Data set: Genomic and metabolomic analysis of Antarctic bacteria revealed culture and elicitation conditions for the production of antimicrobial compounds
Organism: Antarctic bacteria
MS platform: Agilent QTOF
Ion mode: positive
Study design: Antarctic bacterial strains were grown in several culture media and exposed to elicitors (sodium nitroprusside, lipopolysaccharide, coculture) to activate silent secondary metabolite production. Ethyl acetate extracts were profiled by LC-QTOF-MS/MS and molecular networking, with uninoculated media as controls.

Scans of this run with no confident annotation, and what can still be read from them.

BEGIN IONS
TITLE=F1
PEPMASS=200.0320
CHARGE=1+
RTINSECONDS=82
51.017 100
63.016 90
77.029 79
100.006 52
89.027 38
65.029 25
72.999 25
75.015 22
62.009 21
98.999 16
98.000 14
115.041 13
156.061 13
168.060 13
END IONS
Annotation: Tentative composition C11H6NO3+. This scan alone may not settle the call. Much of the strong signal is not assigned to this ion.

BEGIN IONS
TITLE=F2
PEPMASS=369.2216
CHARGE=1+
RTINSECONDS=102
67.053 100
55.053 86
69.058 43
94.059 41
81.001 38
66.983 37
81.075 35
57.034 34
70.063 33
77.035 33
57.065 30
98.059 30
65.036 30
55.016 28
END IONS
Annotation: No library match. No confident formula. Fragments with one fitting formula: 57.034 C3H5O+, 55.053 C4H7+.

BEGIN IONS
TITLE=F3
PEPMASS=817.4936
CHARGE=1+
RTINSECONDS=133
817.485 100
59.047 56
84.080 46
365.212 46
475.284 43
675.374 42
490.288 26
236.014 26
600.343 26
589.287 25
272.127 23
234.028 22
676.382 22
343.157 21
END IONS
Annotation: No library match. No confident formula. Fragments with one fitting formula: 84.080 C5H10N+, 59.047 C3H7O+.
